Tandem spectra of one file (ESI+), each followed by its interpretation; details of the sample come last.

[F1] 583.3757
70.0660 [100] [C4H8N+] 119.0861 [10] [C9H11+] 121.1017 [5] [C9H13+] 128.0710 [6] [C6H10NO2+] 132.1028 [5] [C6H14NO2+] 133.1018 [6] [C10H13+] 136.1125 [9] [C9H14N+] 145.1018 [21] [C11H13+]
147.1174 [6] [C11H15+] 157.1015 [10] [C12H13+] 161.0970 [5] [C11H13O+] 173.1330 [5] [C13H17+] 182.1182 [59] [C10H16NO2+] 183.1170 [6] [C14H15+] 184.1337 [17] [C10H18NO2+] 198.7620 [5]
199.1487 [8] [C15H19+] 201.1643 [9] [C15H21+] 211.1491 [8] [C16H19+] 225.1646 [5] [C17H21+] 245.8526 [5] 253.1595 [20] [C18H21O+] 304.1549 [10] [C17H22NO4+] 332.2610 [5]
388.2641 [5] [C27H34NO+] 451.2957 [7] 565.3655 [17] [C34H49N2O5+ (loss of H2O)] 583.3763 [9] [C34H51N2O6+ (precursor)]
-> Likely formula C34H50N2O6 ([M+H]+, ion C34H51N2O6+). RT 14.0 min.

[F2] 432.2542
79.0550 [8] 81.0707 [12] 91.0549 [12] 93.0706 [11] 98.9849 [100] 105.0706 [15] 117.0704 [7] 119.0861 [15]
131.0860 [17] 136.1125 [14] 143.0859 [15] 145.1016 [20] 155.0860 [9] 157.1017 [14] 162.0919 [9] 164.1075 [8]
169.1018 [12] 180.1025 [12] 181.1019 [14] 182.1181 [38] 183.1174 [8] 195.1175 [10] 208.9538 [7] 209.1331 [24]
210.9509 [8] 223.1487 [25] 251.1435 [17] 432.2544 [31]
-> By mass alone: 169.1018 C13H13+, 164.1075 C10H14NO+, 157.1017 C12H13+, 155.0860 C12H11+, 145.1016 C11H13+, 143.0859 C11H11+, 136.1125 C9H14N+, 131.0860 C10H11+, 119.0861 C9H11+, 117.0704 C9H9+, 105.0706 C8H9+, 93.0706 C7H9+, 91.0549 C7H7+, 79.0550 C6H7+. No formula scored well. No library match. RT 14.2 min.

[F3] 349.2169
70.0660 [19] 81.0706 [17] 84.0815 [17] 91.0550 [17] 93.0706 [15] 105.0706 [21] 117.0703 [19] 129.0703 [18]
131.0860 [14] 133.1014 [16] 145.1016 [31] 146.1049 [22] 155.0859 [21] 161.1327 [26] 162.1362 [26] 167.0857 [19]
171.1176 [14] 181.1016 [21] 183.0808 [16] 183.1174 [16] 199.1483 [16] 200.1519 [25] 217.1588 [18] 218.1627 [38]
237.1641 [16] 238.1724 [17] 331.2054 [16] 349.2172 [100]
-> By mass alone: 171.1176 C13H15+, 161.1327 C12H17+, 155.0859 C12H11+, 145.1016 C11H13+, 133.1014 C10H13+, 131.0860 C10H11+, 129.0703 C10H9+, 117.0703 C9H9+, 105.0706 C8H9+, 93.0706 C7H9+, 91.0550 C7H7+, 84.0815 C5H10N+, 81.0706 C6H9+. No formula scored well. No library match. RT 14.3 min.

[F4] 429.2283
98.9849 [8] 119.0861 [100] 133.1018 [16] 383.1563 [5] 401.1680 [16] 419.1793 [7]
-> Tentative formulas, best first: C25H33O6+ (42% of fragment height). If C25H33O6+: fragment formulas: 133.1018 C10H13+, 119.0861 C9H11+. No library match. RT 14.5 min.

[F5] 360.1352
69.0707 [6] [C5H9+] 81.0707 [5] [C6H9+] 83.0863 [6] 84.0452 [43] [C4H6NO+] 95.0862 [6] [C7H11+] 97.1019 [9] 102.0556 [32] [C4H8NO2+] 121.1018 [5]
130.0504 [100] [C5H8NO3+] 148.0608 [92] 177.1642 [5] 185.0715 [35] [C11H9N2O+] 195.1749 [6] 213.0664 [25] [C12H9N2O2+] 296.1190 [4] [C20H14N3+ (loss of CH2O2 + H2O)] 314.1295 [61] [C20H16N3O+ (loss of CH2O2)]
342.2284 [15] 360.1349 [26] [C21H18N3O3+ (precursor)]
-> [M+H]+ of C21H17N3O3; a weak lead is O=C(NC(Cc1ccccc1)C(=O)O)c1nccc2c1[nH]c1ccccc12 or something close to it. Likely class: Carboxylic acids and derivatives. This scan alone may not settle the call. RT 14.3 min.
Structure candidates for C21H17N3O3 [M+H]+, most likely first: O=C(NC(Cc1ccccc1)C(=O)O)c1nccc2c1[nH]c1ccccc12 0.39; O=C(NC(Cc1ccccc1)C(=O)O)c1cc2c(cn1)[nH]c1ccccc12 0.06; not listed 0.55

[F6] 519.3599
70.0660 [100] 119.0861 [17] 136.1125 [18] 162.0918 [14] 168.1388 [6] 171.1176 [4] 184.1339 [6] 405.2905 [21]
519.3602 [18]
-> By mass alone: 168.1388 C10H18NO+, 136.1125 C9H14N+, 119.0861 C9H11+. No formula scored well. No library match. RT 14.3 min.

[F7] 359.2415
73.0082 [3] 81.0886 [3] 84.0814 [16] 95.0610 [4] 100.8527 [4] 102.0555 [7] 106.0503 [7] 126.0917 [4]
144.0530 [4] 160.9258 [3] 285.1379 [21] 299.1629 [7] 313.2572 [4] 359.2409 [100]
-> By mass alone: 126.0917 C7H12NO+, 106.0503 C3H8NO3+, 102.0555 C4H8NO2+, 95.0610 C5H7N2+, 84.0814 C5H10N+. No formula scored well. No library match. RT 14.1 min.

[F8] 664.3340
79.0551 [11] [C6H7+] 81.0707 [9] [C6H9+] 87.0085 [6] [C3H3O3+] 91.0548 [33] [C7H7+] 93.0707 [27] [C7H9+] 103.0550 [35] [C8H7+] 105.0705 [21] [C8H9+] 107.0497 [6] [C7H7O+]
107.0860 [6] [C8H11+] 117.0705 [19] [C9H9+] 119.0496 [51] [C8H7O+] 121.0656 [11] [C8H9O+] 121.1018 [8] [C9H13+] 123.0447 [22] [C7H7O2+] 131.0858 [17] [C10H11+] 133.1018 [6] [C10H13+]
137.0601 [11] [C8H9O2+] 143.0858 [6] [C11H11+] 145.1019 [25] [C11H13+] 147.0445 [47] [C9H7O2+] 155.0863 [8] [C12H11+] 159.1170 [6] [C12H15+] 165.0552 [11] [C9H9O3+] 169.1017 [7] [C13H13+]
183.1174 [9] [C14H15+] 297.1497 [30] [C19H21O3+] 349.2170 [9] [C24H29O2+] 367.2281 [100] [C24H31O3+]
-> Best ion formula, uncertain: C34H50NO12+. RT 14.1 min.

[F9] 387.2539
67.0551 [37] [C5H7+] 69.0707 [100] [C5H9+] 79.0549 [61] [C6H7+] 81.0706 [38] [C6H9+] 91.0549 [56] [C7H7+] 93.0708 [46] [C7H9+] 95.0863 [34] [C7H11+] 97.0654 [34] [C6H9O+]
105.0705 [79] [C8H9+] 107.0497 [28] [C7H7O+] 107.0860 [40] [C8H11+] 109.1017 [35] [C8H13+] 117.0705 [59] [C9H9+] 121.0652 [35] [C8H9O+] 129.0704 [56] [C10H9+] 131.0860 [63] [C10H11+]
133.1014 [26] [C10H13+] 135.1174 [71] [C10H15+] 143.0857 [29] [C11H11+] 145.1015 [37] [C11H13+] 155.0859 [30] [C12H11+] 171.1172 [31] [C13H15+] 175.0157 [28] 183.0810 [73] [C13H11O+]
201.0917 [44] [C13H13O2+] 217.1229 [30] [C14H17O2+] 331.1315 [68] 341.1156 [31]
-> Likely formula C24H34O4 ([M+H]+, ion C24H35O4+). RT 14.3 min.

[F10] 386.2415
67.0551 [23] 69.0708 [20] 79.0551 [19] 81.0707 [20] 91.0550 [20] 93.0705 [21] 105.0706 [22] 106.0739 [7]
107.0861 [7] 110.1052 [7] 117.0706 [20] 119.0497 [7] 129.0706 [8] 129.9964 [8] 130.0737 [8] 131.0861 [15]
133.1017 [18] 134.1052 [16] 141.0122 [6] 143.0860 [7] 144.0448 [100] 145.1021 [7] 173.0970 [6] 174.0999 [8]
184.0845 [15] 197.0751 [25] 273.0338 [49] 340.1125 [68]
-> Composition C24H33O4+; not identified further. What was isolated is the M+1 isotope of that ion. RT 14.1 min.

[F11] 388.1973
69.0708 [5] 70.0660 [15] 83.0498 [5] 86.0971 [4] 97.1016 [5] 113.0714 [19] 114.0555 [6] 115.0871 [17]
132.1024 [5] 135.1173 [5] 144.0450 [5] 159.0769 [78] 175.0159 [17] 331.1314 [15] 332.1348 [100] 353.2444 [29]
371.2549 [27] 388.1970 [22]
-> Neutral losses: C4H8 to 332.1348. By mass alone: 159.0769 C6H11N2O3+, 115.0871 C5H11N2O+, 114.0555 C5H8NO2+, 113.0714 C5H9N2O+. No formula scored well. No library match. RT 14.1 min.

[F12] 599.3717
70.0660 [100] [C4H8N+] 84.0814 [7] [C5H10N+] 91.0549 [6] [C7H7+] 93.0706 [6] [C7H9+] 107.0861 [5] [C8H11+] 119.0860 [6] [C9H11+] 133.1014 [5] [C10H13+] 136.0759 [7] [C8H10NO+]
136.1123 [10] [C9H14N+] 145.1014 [8] [C11H13+] 159.1176 [5] [C12H15+] 164.1078 [6] [C10H14NO+] 173.0968 [6] [C12H13O+] 182.1182 [78] [C10H16NO2+] 184.1341 [17] [C10H18NO2+] 199.1485 [8] [C15H19+]
209.1322 [6] 223.1489 [8] [C17H19+] 234.1116 [5] 241.1592 [26] [C17H21O+] 251.1436 [22] [C18H19O+] 269.1542 [6] [C18H21O2+] 286.1809 [7] [C18H24NO2+] 382.2369 [5]
400.2502 [6] [C24H34NO4+] 432.2541 [6] 460.7412 [5] 533.3961 [5]
-> Best ion formula, uncertain: C34H51N2O7+. RT 14.1 min.

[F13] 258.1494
69.0707 [7] [C5H9+] 143.0733 [16] [C10H9N+•] 144.0811 [18] [C10H10N+] 156.0812 [29] [C11H10N+] 170.0967 [7] [C12H12N+ (loss of C4H8O2)] 198.2221 [66] 202.0865 [4] [C12H12NO2+ (loss of C4H8)] 212.1438 [53] [C15H18N+ (loss of CH2O2)]
258.1493 [100] [C16H20NO2+ (precursor)]
-> Likely formula C16H19NO2 ([M+H]+, ion C16H20NO2+). Likely class: Carboxylic acids and derivatives. RT 14.4 min.
Structure candidates for C16H19NO2 [M+H]+, most likely first: 4-methyl-2-(naphthalen-2-ylamino)pentanoic acid, CC(C)CC(Nc1ccc2ccccc2c1)C(=O)O 0.15; not listed 0.85

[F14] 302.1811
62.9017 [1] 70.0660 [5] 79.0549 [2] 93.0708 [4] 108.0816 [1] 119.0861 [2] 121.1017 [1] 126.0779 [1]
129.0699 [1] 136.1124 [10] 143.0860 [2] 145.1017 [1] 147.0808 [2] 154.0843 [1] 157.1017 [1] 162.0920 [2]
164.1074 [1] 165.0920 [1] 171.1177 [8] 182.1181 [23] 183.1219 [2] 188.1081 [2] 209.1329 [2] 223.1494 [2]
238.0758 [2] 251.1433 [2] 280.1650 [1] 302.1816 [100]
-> By mass alone: 108.0816 C7H10N+, 79.0549 C6H7+. No formula scored well. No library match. RT 14.5 min.

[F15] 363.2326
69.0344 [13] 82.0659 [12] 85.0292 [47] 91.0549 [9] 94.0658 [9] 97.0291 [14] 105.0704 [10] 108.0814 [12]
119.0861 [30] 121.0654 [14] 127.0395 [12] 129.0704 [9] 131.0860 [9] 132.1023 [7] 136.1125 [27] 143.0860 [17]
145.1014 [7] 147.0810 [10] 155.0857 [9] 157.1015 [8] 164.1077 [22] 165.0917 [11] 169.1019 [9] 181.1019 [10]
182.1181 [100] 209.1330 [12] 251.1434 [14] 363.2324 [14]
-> Composition C25H31O2+; not identified further. Another ion of the same compound would help confirm this. RT 14.3 min.

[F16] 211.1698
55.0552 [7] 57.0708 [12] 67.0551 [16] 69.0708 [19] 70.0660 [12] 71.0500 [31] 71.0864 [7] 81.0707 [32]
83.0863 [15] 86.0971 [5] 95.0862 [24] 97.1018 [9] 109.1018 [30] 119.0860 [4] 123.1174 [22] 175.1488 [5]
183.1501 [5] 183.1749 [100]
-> Neutral losses: CO to 183.1749. By mass alone: 123.1174 C9H15+, 109.1018 C8H13+, 97.1018 C7H13+, 95.0862 C7H11+, 83.0863 C6H11+, 81.0707 C6H9+. No formula scored well. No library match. RT 14.1 min.

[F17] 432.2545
67.0551 [8] [C5H7+] 81.0706 [5] [C6H9+] 93.0705 [8] [C7H9+] 105.0706 [21] [C8H9+] 119.0862 [23] [C9H11+] 131.0860 [15] [C10H11+] 133.0653 [100] [C9H9O+] 133.1017 [8] [C10H13+]
134.0686 [48] 136.1124 [12] [C9H14N+] 143.0862 [14] [C11H11+] 145.1018 [17] [C11H13+] 155.0857 [9] [C12H11+] 157.1016 [15] [C12H13+] 169.1018 [4] [C13H13+] 171.1174 [9] [C13H15+]
180.1021 [16] [C10H14NO2+] 181.1019 [15] [C14H13+] 182.1181 [35] [C10H16NO2+] 183.1175 [4] [C14H15+] 195.1172 [8] [C15H15+] 209.1330 [18] [C16H17+] 223.1488 [25] [C17H19+] 225.1646 [5] [C17H21+]
251.1439 [20] [C18H19O+] 280.1266 [5] 386.2486 [5] [C27H32NO+ (loss of CH2O2)] 432.2546 [33] [C28H34NO3+ (precursor)]
-> Best ion formula, uncertain: C28H34NO3+. RT 14.6 min.

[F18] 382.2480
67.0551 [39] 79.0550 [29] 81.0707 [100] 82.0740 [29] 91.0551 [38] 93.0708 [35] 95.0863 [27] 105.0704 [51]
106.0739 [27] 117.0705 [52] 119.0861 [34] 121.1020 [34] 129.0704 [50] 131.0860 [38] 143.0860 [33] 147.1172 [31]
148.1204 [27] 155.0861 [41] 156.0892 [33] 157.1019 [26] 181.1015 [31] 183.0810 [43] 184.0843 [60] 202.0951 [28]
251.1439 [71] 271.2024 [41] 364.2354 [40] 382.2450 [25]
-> Best ion formula, uncertain: C25H33O3+. What was isolated is the M+1 isotope of that ion. RT 14.4 min.

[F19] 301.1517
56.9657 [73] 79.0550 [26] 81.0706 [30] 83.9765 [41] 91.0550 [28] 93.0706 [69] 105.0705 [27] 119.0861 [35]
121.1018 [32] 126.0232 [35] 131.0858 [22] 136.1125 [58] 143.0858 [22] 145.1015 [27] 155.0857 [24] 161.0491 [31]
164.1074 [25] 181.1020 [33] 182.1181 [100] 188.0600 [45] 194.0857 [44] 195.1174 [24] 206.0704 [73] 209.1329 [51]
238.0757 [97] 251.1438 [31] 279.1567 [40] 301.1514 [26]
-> By mass alone: 164.1074 C10H14NO+, 145.1015 C11H13+, 143.0858 C11H11+, 136.1125 C9H14N+, 131.0858 C10H11+, 121.1018 C9H13+, 119.0861 C9H11+, 105.0705 C8H9+, 93.0706 C7H9+, 91.0550 C7H7+, 81.0706 C6H9+, 79.0550 C6H7+. No formula scored well. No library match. RT 14.2 min.

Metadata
Sample origin: Bacillus amyloliquefaciens
Acquired on: Q Exactive
Study design: Soil bacterial isolates from a citizen-science antibiotic discovery project were grown and extracted for LC-MS/MS. The dataset was used to mine non-ribosomal peptides by matching spectra to genomes. Runs are one per strain plus blanks or controls, with no treatment groups.
Preparation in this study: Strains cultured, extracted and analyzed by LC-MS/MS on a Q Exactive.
This injection: strain: GZYCT-4
Title: Tiny Earth JGI strains Batch 1
Tags: Tiny Earth, JGI, Antibiotic Discovery
